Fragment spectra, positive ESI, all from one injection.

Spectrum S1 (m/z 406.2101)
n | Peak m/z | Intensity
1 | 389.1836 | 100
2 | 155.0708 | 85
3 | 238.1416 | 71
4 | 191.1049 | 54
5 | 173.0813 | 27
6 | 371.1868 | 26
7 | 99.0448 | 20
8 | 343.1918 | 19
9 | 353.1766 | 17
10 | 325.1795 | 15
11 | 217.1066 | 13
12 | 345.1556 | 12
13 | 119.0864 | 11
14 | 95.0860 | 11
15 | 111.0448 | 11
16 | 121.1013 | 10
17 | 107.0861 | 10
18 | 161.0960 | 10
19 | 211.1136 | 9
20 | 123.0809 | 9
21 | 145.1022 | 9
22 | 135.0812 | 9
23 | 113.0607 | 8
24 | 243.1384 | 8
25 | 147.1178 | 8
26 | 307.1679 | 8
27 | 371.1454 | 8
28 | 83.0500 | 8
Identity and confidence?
Neutral losses: NH3 to 389.1836. Tentative formulas, best first: C22H29N3NaO3+ 0.51. Top candidate: [M+Na]+ of C22H29N3O3. Assuming C22H29N3NaO3+: peaks explained: 389.1836 C22H26N2NaO3+, 325.1795 C19H26NaO3+, 307.1679 C19H24NaO2+, 243.1384 C16H19O2+, 238.1416 C11H21NNaO3+, 191.1049 C10H16NaO2+, 161.0960 C11H13O+, 155.0708 C8H11O3+, 147.1178 C11H15+, 145.1022 C11H13+, 135.0812 C9H11O+, 123.0809 C8H11O+, 121.1013 C9H13+, 119.0864 C9H11+, 113.0607 C6H9O2+, 111.0448 C6H7O2+, 107.0861 C8H11+, 99.0448 C5H7O2+, 95.0860 C7H11+, 83.0500 C5H7O+. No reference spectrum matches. Eluted at 4.5 min.

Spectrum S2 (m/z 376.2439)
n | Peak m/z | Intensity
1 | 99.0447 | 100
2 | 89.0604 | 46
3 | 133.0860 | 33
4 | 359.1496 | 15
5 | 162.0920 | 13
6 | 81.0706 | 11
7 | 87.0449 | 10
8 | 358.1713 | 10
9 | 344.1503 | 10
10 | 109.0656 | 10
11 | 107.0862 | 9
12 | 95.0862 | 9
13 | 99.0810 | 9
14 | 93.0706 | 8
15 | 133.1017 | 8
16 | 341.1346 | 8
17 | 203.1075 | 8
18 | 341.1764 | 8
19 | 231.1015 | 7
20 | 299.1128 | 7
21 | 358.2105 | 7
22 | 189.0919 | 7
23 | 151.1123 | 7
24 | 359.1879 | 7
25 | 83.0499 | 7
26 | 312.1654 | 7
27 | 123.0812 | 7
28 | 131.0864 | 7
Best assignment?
By mass alone: 151.1123 C10H15O+, 133.1017 C10H13+, 131.0864 C10H11+, 123.0812 C8H11O+, 109.0656 C7H9O+, 107.0862 C8H11+, 99.0810 C6H11O+, 99.0447 C5H7O2+, 95.0862 C7H11+, 93.0706 C7H9+, 89.0604 C4H9O2+, 87.0449 C4H7O2+, 83.0499 C5H7O+, 81.0706 C6H9+. Possible markers: 89.0604 (polyethylene glycol unit). Tentative formulas, best first: C17H34N3O6+ 0.29. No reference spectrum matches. Eluted at 4.1 min.

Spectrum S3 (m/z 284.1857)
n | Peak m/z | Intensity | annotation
1 | 163.0758 | 100 | 
2 | 249.1491 | 69 | C15H21O3+
3 | 267.1606 | 59 | C15H23O4+
4 | 203.1444 | 43 | C14H19O+
5 | 221.1555 | 42 | C14H21O2+
6 | 231.1397 | 40 | C15H19O2+
7 | 99.0451 | 31 | C5H7O2+
8 | 207.1394 | 29 | C13H19O2+
9 | 238.1816 | 29 | C14H24NO2+
10 | 81.0710 | 23 | C6H9+
11 | 189.1280 | 23 | C13H17O+
12 | 123.0813 | 20 | C8H11O+
13 | 149.0972 | 19 | C10H13O+
14 | 249.1855 | 19 | 
15 | 209.1186 | 18 | C12H17O3+
16 | 109.1020 | 17 | C8H13+
17 | 105.0341 | 17 | C7H5O+
18 | 175.1493 | 17 | C13H19+
19 | 97.0657 | 17 | C6H9O+
20 | 267.1265 | 17 | 
21 | 121.1015 | 16 | C9H13+
22 | 193.1221 | 16 | C12H17O2+
23 | 93.0708 | 15 | C7H9+
24 | 133.1025 | 15 | C10H13+
25 | 151.0764 | 15 | C9H11O2+
26 | 207.1029 | 15 | C12H15O3+
27 | 105.0707 | 14 | C8H9+
28 | 217.1242 | 14 | C14H17O2+
Best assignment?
Composition C15H26NO4+; not identified further. Confidence 1.00. Eluted at 4.5 min.

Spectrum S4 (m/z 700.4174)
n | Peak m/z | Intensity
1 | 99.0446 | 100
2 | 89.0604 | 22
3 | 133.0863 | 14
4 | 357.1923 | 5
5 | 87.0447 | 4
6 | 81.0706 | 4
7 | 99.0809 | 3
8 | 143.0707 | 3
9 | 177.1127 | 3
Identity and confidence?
By mass alone: 133.0863 C6H13O3+, 99.0446 C5H7O2+, 89.0604 C4H9O2+. Possible markers: 89.0604 (polyethylene glycol unit). Tentative formulas, best first: C38H58N3O9+ 0.12. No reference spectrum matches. Eluted at 4.7 min.

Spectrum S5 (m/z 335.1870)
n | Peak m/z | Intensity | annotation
1 | 207.0995 | 100 | 
2 | 335.1858 | 90 | C19H27O5+ (precursor)
3 | 317.1756 | 64 | C19H25O4+
4 | 271.1699 | 39 | C18H23O2+
5 | 119.0859 | 35 | C9H11+
6 | 93.0704 | 33 | C7H9+
7 | 299.1650 | 31 | C19H23O3+
8 | 317.1393 | 31 | 
9 | 85.0656 | 31 | C5H9O+
10 | 147.1169 | 31 | C11H15+
11 | 107.0861 | 30 | C8H11+
12 | 171.1171 | 28 | C13H15+
13 | 133.1012 | 28 | C10H13+
14 | 145.1014 | 28 | C11H13+
15 | 159.1174 | 26 | C12H15+
16 | 105.0706 | 25 | C8H9+
17 | 229.1237 | 24 | C15H17O2+
18 | 157.1010 | 24 | C12H13+
19 | 95.0863 | 24 | C7H11+
20 | 161.0963 | 24 | C11H13O+
21 | 187.1122 | 24 | C13H15O+
22 | 123.0808 | 24 | C8H11O+
23 | 149.0963 | 23 | C10H13O+
24 | 109.1016 | 23 | C8H13+
25 | 81.0708 | 23 | C6H9+
26 | 257.1531 | 22 | 
27 | 173.0962 | 22 | C12H13O+
28 | 109.0653 | 22 | C7H9O+
What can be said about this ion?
Composition C19H27O5+; not identified further. Confidence 1.00. Eluted at 4.3 min.

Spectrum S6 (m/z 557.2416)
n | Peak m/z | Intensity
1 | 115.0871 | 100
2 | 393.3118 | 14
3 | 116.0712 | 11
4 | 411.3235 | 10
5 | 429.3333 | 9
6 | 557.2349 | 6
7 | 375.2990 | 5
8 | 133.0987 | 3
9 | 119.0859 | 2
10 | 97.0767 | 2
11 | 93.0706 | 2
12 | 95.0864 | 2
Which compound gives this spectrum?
By mass alone: 116.0712 C5H10NO2+, 115.0871 C5H11N2O+. Formula: undetermined. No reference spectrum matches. Eluted at 4.4 min.

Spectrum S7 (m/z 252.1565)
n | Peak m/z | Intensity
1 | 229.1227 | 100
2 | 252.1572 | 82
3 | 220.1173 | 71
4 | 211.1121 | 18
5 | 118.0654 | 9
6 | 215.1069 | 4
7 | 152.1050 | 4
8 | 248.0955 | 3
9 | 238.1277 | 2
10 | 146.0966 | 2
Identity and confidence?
Tentative composition C12H23NNaO3+. Another ion of the same compound would help confirm this. Some main peaks are unassigned, so the spectrum may be mixed. Eluted at 4.6 min.

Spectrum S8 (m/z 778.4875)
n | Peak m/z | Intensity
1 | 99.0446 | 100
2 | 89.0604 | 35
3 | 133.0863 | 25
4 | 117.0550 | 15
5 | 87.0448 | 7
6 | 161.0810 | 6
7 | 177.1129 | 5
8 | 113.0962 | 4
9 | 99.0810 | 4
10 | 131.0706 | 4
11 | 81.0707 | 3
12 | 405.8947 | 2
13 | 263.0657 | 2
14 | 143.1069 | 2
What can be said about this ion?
By mass alone: 133.0863 C6H13O3+, 117.0550 C5H9O3+, 99.0446 C5H7O2+, 89.0604 C4H9O2+, 87.0448 C4H7O2+. Possible markers: 133.0863 (polyethylene glycol unit), 89.0604 (polyethylene glycol unit). Formula: undetermined. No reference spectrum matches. Eluted at 4.2 min.

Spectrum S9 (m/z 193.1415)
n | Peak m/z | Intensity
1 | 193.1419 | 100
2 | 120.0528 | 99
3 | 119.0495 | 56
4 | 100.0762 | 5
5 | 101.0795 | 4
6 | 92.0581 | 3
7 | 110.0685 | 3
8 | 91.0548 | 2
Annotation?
Composition C12H18NO+; not identified further. The selected precursor is its M+1 isotope peak. Eluted at 4.6 min.

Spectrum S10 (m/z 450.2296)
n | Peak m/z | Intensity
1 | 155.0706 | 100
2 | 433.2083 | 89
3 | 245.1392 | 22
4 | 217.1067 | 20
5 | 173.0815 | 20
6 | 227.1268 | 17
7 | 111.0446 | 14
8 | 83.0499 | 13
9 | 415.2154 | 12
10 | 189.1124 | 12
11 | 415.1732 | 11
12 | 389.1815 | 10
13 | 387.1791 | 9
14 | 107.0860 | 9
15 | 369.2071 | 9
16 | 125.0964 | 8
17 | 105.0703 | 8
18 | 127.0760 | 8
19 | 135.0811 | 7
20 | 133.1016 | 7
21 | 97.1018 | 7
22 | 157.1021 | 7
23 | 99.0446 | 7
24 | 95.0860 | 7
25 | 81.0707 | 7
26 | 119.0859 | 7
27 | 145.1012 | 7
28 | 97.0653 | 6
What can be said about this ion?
By mass alone: 157.1021 C12H13+, 145.1012 C11H13+, 135.0811 C9H11O+, 133.1016 C10H13+, 127.0760 C7H11O2+, 119.0859 C9H11+, 111.0446 C6H7O2+, 107.0860 C8H11+, 105.0703 C8H9+, 99.0446 C5H7O2+, 97.1018 C7H13+, 97.0653 C6H9O+, 95.0860 C7H11+, 83.0499 C5H7O+, 81.0707 C6H9+. Formula: undetermined. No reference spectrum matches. Eluted at 4.5 min.

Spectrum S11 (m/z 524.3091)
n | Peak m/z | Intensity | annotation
1 | 99.0446 | 100 | C5H7O2+
2 | 89.0604 | 20 | C4H9O2+
3 | 133.0864 | 13 | C6H13O3+
4 | 81.0706 | 7 | C6H9+
5 | 313.1672 | 7 | 
6 | 99.0810 | 5 | C6H11O+
7 | 177.1127 | 5 | C8H17O4+
8 | 87.0448 | 4 | 
9 | 357.1920 | 4 | 
10 | 347.2070 | 3 | 
11 | 192.1383 | 3 | 
12 | 95.0862 | 3 | 
13 | 95.0498 | 2 | 
14 | 133.1017 | 2 | 
15 | 83.0862 | 2 | 
16 | 145.1018 | 2 | 
17 | 143.0700 | 2 | 
18 | 109.1016 | 2 | 
19 | 121.1013 | 2 | 
20 | 173.1340 | 2 | 
21 | 93.0705 | 2 | 
What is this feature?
Tentative composition C24H46NO11+. Confidence 0.53. Eluted at 4.7 min.

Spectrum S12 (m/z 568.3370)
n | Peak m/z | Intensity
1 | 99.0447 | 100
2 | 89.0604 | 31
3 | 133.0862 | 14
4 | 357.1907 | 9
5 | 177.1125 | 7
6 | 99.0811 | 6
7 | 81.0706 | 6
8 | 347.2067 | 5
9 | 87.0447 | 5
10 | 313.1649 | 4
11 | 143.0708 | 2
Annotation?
By mass alone: 99.0811 C6H11O+, 99.0447 C5H7O2+, 89.0604 C4H9O2+, 81.0706 C6H9+. Possible markers: 89.0604 (polyethylene glycol unit). Tentative formulas, best first: C28H52NNaO7P+ 0.23. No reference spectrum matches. Eluted at 4.7 min.

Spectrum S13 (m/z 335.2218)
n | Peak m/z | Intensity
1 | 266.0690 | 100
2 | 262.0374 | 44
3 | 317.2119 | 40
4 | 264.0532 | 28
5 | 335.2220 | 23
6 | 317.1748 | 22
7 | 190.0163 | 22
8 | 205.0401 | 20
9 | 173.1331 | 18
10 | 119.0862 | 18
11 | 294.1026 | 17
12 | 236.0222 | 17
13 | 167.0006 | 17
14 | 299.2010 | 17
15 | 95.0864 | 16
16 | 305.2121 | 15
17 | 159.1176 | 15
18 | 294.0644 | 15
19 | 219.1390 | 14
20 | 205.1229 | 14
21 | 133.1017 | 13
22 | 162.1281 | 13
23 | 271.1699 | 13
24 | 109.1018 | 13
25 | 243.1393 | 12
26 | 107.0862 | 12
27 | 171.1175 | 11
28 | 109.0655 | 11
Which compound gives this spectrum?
Composition C20H31O4+; not identified further. Eluted at 4.6 min.

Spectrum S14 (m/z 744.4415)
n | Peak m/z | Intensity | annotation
1 | 99.0446 | 100 | C5H7O2+
2 | 133.0861 | 16 | C6H13O3+
3 | 89.0604 | 12 | C4H9O2+
4 | 99.0808 | 4 | C6H11O+
5 | 143.0704 | 3 | 
6 | 87.0445 | 3 | 
7 | 231.1228 | 2 | 
8 | 81.0705 | 2 | 
9 | 143.1071 | 2 | 
Annotation?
Likely formula C34H62O16 ([M+NH4]+, ion C34H66NO16+). This scan alone may not settle the call. Confidence 0.80. Eluted at 4.7 min.

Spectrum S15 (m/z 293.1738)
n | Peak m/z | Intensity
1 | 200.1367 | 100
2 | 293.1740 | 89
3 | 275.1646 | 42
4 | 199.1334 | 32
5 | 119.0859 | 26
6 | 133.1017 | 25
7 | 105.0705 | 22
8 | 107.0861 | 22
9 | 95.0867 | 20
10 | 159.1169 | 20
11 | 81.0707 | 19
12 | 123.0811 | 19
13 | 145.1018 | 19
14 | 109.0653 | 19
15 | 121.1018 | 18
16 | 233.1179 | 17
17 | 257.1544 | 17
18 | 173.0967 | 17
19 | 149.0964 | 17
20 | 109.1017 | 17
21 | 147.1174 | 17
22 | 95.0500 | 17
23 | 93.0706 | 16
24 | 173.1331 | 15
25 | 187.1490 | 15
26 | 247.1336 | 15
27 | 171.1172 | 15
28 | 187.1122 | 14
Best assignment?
Neutral losses: H2O to 275.1646, 2 H2O to 257.1544, C2H6O to 247.1336, C6H10O4 to 147.1174. By mass alone: 173.1331 C13H17+, 171.1172 C13H15+, 159.1169 C12H15+, 147.1174 C11H15+, 145.1018 C11H13+, 133.1017 C10H13+, 123.0811 C8H11O+, 121.1018 C9H13+, 119.0859 C9H11+, 109.1017 C8H13+, 109.0653 C7H9O+, 107.0861 C8H11+, 105.0705 C8H9+, 95.0500 C6H7O+, 93.0706 C7H9+, 81.0707 C6H9+. Formula: undetermined. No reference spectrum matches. Eluted at 4.6 min.

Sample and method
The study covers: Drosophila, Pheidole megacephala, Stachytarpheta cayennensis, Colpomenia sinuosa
Mass spectrometer: Q Exactive
Method: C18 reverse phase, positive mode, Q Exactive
Extract: methanol (100%)
Latitude and longitude as deposited: 21.64 N, 158.07 W
Material: seawater dissolved organic matter
Data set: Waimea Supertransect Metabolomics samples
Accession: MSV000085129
